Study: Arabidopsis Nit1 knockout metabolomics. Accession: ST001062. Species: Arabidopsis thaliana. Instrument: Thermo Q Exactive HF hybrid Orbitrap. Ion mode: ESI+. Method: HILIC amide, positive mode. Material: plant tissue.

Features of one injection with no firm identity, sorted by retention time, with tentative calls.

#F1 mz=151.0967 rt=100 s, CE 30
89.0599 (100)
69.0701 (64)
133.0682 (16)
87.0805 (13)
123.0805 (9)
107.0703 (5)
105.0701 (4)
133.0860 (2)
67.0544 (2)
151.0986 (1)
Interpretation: Losses from the precursor: CH2O2 + H2O to 87.0805. Tentatively Triethylene glycol, OCCOCCOCCO (C6H14O4, [M+H]+).
Chance of each structure for C6H14O4 [M+H]+: Triethylene glycol, OCCOCCOCCO 0.56; 1-[1-(1-hydroxyethoxy)ethoxy]ethanol, CC(O)OC(C)OC(C)O 0.04; 1-[1-(2-hydroxyethoxy)ethoxy]ethanol, CC(O)OC(C)OCCO 0.03; other 0.37

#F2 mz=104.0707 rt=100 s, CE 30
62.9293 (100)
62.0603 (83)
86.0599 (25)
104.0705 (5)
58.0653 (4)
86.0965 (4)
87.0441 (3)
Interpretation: Losses from the precursor: H2O to 86.0599, C2H2O to 62.0603. Composition C4H10NO2+; not identified further.

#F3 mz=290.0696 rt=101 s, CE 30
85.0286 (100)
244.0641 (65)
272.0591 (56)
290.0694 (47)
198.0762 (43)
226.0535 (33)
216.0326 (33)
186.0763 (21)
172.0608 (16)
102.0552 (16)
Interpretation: Losses from the precursor: H2O to 272.0591, CH2O2 to 244.0641, CH2O2 + H2O to 226.0535. Likely formula C11H15NO6S ([M+H]+, ion C11H16NO6S+).

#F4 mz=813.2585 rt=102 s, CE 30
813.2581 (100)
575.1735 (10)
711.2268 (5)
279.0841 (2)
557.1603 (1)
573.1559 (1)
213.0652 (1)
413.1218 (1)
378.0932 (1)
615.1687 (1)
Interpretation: Likely formula C38H46O18 ([M+Na]+, ion C38H46NaO18+). Another ion of the same compound would help confirm this.

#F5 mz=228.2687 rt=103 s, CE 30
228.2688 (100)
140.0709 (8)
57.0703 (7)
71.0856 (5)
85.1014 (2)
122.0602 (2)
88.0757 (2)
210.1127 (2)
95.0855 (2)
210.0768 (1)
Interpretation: Composition C15H34N+; not identified further.

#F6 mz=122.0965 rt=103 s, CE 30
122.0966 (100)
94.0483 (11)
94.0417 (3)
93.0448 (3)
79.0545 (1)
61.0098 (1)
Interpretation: Best ion formula, uncertain: C8H12N+.

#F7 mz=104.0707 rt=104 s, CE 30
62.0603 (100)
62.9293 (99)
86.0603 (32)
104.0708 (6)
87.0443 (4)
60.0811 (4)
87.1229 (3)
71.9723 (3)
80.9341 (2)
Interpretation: Losses from the precursor: H2O to 86.0603, C2H2O to 62.0603. Assigned ions: 87.0443 C4H7O2+, 86.0603 C4H8NO+, 62.0603 C2H8NO+. [M+H]+ of C4H9NO2, probably N-(2-Hydroxyethyl)acetamide, CC(=O)NCCO.
Chance of each structure for C4H9NO2 [M+H]+: N-(2-Hydroxyethyl)acetamide, CC(=O)NCCO 0.79; 2-aminoethyl Acetate, CC(=O)OCCN 0.04; other 0.17

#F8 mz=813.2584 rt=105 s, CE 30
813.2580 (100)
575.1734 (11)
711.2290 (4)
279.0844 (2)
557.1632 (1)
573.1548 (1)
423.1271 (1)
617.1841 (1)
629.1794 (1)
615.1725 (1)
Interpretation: Likely formula C38H46O18 ([M+Na]+, ion C38H46NaO18+). Another ion of the same compound would help confirm this.

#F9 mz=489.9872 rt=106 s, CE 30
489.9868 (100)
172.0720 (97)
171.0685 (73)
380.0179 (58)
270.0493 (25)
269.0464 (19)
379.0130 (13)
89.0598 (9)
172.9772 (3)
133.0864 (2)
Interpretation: Small ions: 172.0720 C6H10N3O3+, 89.0598 C4H9O2+. No formula scored well. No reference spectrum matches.

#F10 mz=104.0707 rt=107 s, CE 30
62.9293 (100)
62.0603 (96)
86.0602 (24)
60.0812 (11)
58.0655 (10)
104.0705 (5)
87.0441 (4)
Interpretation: Losses from the precursor: H2O to 86.0602, C2H2O to 62.0603, CO2 to 60.0812. Composition C4H10NO2+; not identified further.

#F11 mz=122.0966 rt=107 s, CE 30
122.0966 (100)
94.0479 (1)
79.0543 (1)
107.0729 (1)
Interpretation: Likely formula C8H11N ([M+H]+, ion C8H12N+).
Chance of each structure for C8H11N [M+H]+: 3,5-Xylidine, Cc1cc(C)cc(N)c1 0.34; 2,5-Xylidine, Cc1ccc(C)c(N)c1 0.11; 2,4,6-Trimethylpyridine, Cc1cc(C)nc(C)c1 0.09; other 0.46

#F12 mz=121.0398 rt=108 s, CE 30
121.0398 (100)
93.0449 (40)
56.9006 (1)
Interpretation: Losses from the precursor: CO to 93.0449. Composition C6H5N2O+; not identified further. This scan alone may not settle the call.
Chance of each structure for C6H4N2O [M+H]+: 2-formylpyrrole-1-carbonitrile, N#Cn1cccc1C=O 0.04; pyrrolo[1,2-a]imidazol-5-one, O=C1C=Cc2nccn21 0.04; 5-formyl-1H-pyrrole-2-carbonitrile, N#Cc1ccc(C=O)[nH]1 0.03; other 0.89

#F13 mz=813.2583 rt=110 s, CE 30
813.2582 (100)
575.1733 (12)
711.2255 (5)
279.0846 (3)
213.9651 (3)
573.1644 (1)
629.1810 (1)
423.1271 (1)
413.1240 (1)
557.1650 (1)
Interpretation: Likely formula C38H46O18 ([M+Na]+, ion C38H46NaO18+). Another ion of the same compound would help confirm this.

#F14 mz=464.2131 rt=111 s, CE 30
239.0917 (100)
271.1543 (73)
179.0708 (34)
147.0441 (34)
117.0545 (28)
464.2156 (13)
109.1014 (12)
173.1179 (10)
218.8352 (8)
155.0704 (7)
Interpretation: Best ion formula, uncertain: C20H34NO11+.

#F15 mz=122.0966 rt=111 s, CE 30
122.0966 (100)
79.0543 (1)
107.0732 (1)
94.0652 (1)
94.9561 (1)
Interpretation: Losses from the precursor: C2H4 to 94.0652. Likely formula C8H11N ([M+H]+, ion C8H12N+).
Chance of each structure for C8H11N [M+H]+: 5-Ethyl-2-methylpyridine, CCc1ccc(C)nc1 0.34; 3,5-Xylidine, Cc1cc(C)cc(N)c1 0.09; 2,4,6-Trimethylpyridine, Cc1cc(C)nc(C)c1 0.08; other 0.49

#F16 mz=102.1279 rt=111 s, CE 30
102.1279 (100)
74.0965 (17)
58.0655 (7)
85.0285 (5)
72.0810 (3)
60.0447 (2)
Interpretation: Losses from the precursor: C2H4 to 74.0965. Likely formula C6H15N ([M+H]+, ion C6H16N+). Class: Organonitrogen compounds.
Chance of each structure for C6H15N [M+H]+: Triethylamine, CCN(CC)CC 0.24; hexylamine, CCCCCCN 0.10; methanidyl(pentan-2-yl)azanium, [CH2-][NH2+]C(C)CCC 0.05; other 0.61

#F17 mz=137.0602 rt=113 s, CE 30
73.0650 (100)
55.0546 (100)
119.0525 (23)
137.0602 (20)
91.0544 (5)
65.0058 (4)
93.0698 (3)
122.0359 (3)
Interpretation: Fragment formulas: 91.0544 C7H7+, 55.0546 C4H7+. Likely formula C8H8O2 ([M+H]+, ion C8H9O2+).

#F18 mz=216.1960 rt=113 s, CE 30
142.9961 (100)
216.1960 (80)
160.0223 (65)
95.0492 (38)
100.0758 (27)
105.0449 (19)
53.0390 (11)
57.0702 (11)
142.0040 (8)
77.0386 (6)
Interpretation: Best ion formula, uncertain: C12H26NO2+. Some main peaks are unassigned, so the spectrum may be mixed. The spectrum may be mixed.

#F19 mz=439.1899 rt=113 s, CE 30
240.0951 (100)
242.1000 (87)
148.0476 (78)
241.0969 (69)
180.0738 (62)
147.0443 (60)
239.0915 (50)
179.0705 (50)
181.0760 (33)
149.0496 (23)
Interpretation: No formula scored well. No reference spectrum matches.

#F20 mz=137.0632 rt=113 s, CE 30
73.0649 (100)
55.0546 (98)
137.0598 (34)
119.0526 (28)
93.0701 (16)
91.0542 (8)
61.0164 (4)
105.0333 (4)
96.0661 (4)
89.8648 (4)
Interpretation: Losses from the precursor: H2O to 119.0526. Peaks explained: 119.0526 C5H11OS+, 73.0649 C4H9O+, 55.0546 C4H7+. Likely formula C5H12O2S ([M+H]+, ion C5H13O2S+).

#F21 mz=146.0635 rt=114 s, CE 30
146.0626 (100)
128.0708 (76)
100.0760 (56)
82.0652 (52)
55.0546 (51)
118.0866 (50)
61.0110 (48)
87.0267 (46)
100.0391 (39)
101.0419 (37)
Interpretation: Losses from the precursor: CH3NO to 101.0419. Fragment formulas: 101.0419 C5H9S+, 100.0760 C5H10NO+, 87.0267 C4H7S+, 82.0652 C5H8N+, 61.0110 C2H5S+, 55.0546 C4H7+. Composition C6H12NOS+; not identified further.

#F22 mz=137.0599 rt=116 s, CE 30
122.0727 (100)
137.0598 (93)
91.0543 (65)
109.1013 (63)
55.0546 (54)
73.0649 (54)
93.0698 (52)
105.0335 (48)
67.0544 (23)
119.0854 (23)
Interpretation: Losses from the precursor: CH4O to 105.0335, CO2 to 93.0698, CH2O2 to 91.0543. Fragment formulas: 105.0335 C7H5O+, 93.0698 C7H9+, 91.0543 C7H7+, 55.0546 C4H7+. Likely formula C8H8O2 ([M+H]+, ion C8H9O2+). The spectrum may be mixed.
Chance of each structure for C8H8O2 [M+H]+: Methyl benzoate, COC(=O)c1ccccc1 0.36; Phenylacetic acid, O=C(O)Cc1ccccc1 0.09; other 0.55

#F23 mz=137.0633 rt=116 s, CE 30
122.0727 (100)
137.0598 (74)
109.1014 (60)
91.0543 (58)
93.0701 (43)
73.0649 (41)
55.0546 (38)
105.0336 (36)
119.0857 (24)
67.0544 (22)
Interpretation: Small ions: 73.0649 C4H9O+. No formula scored well. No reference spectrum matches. The spectrum may be mixed.

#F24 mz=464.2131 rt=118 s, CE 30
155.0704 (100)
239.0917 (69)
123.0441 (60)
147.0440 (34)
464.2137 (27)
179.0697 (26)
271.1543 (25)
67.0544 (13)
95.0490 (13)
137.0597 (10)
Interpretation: Best ion formula, uncertain: C20H34NO11+.

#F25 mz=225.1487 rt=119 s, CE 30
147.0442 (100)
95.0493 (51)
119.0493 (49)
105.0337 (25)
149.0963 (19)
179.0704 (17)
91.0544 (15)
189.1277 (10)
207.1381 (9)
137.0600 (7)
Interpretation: Main product ions: 189.1277 C13H17O+, 149.0963 C10H13O+, 119.0493 C8H7O+, 105.0337 C7H5O+, 95.0493 C6H7O+, 91.0544 C7H7+. Likely formula C13H20O3 ([M+H]+, ion C13H21O3+). The spectrum may be mixed.

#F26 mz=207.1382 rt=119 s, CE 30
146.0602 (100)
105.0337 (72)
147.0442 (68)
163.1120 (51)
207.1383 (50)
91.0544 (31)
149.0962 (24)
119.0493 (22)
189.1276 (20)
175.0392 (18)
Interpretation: Losses from the precursor: H2O to 189.1276. Composition C13H19O2+; not identified further.

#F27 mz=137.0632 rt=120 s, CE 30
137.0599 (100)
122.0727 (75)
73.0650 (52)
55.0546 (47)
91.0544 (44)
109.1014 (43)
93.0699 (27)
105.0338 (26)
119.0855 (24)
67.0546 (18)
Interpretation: Small ions: 73.0650 C4H9O+. No formula scored well. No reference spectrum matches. The spectrum may be mixed.

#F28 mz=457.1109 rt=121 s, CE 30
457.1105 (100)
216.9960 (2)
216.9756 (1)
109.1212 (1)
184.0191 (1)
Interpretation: Best ion formula, uncertain: C21H22NaO10+. This scan alone may not settle the call.

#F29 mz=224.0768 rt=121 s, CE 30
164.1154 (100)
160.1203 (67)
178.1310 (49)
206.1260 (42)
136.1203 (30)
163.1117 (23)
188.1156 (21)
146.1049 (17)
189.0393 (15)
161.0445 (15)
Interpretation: Losses from the precursor: H2O + NH3 to 189.0393. Peaks explained: 189.0393 C7H9O6+, 161.0445 C6H9O5+. Likely formula C7H10O7 ([M+NH4]+, ion C7H14NO7+). Some main peaks are unassigned, so the spectrum may be mixed.

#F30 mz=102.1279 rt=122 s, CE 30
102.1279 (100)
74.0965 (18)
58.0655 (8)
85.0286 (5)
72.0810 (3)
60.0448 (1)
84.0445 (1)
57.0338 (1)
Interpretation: Losses from the precursor: C2H4 to 74.0965. Tentatively Triethylamine, CCN(CC)CC (C6H15N, [M+H]+).
Chance of each structure for C6H15N [M+H]+: Triethylamine, CCN(CC)CC 0.69; hexylamine, CCCCCCN 0.05; other 0.26

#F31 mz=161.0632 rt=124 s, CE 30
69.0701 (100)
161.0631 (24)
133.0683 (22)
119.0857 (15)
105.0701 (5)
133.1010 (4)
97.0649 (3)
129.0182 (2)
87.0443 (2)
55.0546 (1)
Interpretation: Losses from the precursor: CO to 133.0683. Peaks explained: 133.0683 C6H13OS+, 69.0701 C5H9+. Best ion formula, uncertain: C7H13O2S+.

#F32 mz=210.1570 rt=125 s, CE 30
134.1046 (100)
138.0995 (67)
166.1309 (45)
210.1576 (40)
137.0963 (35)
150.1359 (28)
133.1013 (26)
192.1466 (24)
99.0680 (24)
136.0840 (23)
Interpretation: Losses from the precursor: H2O to 192.1466, C2H4O2 to 150.1359. Composition C13H21O2+; not identified further. The selected precursor is its M+1 isotope peak.

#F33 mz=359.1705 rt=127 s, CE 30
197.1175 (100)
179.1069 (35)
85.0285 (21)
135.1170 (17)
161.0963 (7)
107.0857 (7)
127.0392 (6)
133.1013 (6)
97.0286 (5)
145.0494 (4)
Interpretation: Losses from the precursor: C6H10O5 to 197.1175, C6H12O6 to 179.1069. [M+H]+ of C17H26O8; a weak lead is CC1(C)CC(OC2OC(CO)C(O)C(O)C2O)CC2(C)OC(=O)C=C12 or something close to it.
Chance of each structure for C17H26O8 [M+H]+: CC1(C)CC(OC2OC(CO)C(O)C(O)C2O)CC2(C)OC(=O)C=C12 0.62; other 0.38

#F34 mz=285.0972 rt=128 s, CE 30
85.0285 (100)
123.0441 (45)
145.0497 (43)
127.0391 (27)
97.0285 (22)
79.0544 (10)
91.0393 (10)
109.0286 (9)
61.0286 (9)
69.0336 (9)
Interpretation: Losses from the precursor: C6H10O5 to 123.0441. [M+H]+ of C13H16O7; a weak lead is Benzoyl-beta-D-glucoside, O=C(OC1OC(CO)C(O)C(O)C1O)c1ccccc1 or something close to it. Class: Organooxygen compounds.
Chance of each structure for C13H16O7 [M+H]+: Benzoyl-beta-D-glucoside, O=C(OC1OC(CO)C(O)C(O)C1O)c1ccccc1 0.64; other 0.36
